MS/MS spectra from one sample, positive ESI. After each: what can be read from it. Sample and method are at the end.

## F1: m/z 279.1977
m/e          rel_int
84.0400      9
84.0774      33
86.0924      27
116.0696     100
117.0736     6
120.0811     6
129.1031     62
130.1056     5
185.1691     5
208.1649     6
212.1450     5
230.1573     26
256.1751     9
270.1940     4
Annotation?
No confident formula. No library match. Retention 130 s.

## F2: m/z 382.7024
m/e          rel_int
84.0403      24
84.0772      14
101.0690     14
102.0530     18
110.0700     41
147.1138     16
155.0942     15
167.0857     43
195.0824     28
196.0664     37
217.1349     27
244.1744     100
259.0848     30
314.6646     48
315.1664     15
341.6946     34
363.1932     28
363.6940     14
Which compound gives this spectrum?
No confident formula. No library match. Retention 130 s.

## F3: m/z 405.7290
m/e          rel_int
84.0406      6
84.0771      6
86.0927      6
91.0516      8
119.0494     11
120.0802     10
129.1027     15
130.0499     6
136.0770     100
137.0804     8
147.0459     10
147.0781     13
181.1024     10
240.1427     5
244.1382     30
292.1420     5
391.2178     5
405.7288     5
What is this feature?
Fragments with one fitting formula: 130.0499 C5H8NO3+, 129.1027 C6H13N2O+, 120.0802 C8H10N+. No confident formula. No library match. Retention 131 s.

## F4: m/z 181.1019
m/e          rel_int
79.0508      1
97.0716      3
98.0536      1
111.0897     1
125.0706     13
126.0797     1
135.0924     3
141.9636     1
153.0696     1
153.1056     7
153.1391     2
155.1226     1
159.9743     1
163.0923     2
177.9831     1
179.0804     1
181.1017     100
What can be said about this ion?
Losses from the precursor: CO to 153.1056. No confident formula. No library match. Retention 132 s.

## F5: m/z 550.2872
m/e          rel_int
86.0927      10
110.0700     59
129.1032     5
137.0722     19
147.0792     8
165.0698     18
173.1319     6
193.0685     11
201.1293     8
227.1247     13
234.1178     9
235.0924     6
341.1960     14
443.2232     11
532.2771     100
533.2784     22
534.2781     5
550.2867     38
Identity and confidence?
Losses from the precursor: H2O to 532.2771. Fragments with one fitting formula: 173.1319 C13H17+. No confident formula. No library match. Retention 133 s.

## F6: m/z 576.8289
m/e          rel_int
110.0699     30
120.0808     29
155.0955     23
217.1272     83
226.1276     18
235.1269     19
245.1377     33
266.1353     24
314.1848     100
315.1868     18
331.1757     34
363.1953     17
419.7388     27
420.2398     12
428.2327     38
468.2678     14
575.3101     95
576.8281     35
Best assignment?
Fragments with one fitting formula: 120.0808 C8H10N+. Possible markers: 120.0808 (phenylalanine immonium). No confident formula. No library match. Retention 133 s.

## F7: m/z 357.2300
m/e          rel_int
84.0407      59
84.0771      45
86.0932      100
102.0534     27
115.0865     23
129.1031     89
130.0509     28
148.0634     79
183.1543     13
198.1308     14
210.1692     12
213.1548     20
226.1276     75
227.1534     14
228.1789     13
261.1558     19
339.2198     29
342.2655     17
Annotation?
Losses from the precursor: H2O to 339.2198. Fragments with one fitting formula: 129.1031 C6H13N2O+, 115.0865 C5H11N2O+, 102.0534 C4H8NO2+. No confident formula. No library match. Retention 135 s.

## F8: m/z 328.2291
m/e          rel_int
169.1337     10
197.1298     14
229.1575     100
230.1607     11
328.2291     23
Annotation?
Ranked ion formulas (unconfirmed): C21H30NO2+, score 0.26. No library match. Retention 136 s.

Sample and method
Species named by the depositors: Homo sapiens
MS platform: maXis
Medium: tryptic soy broth
Extract: SPE, 100% methanol elution
Material: culture supernatant
Strain: Staphylococcus epidermidis NIH05001
Setting: aerobic
Method: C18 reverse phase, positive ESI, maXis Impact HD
Dataset: HMP cultures full set
MassIVE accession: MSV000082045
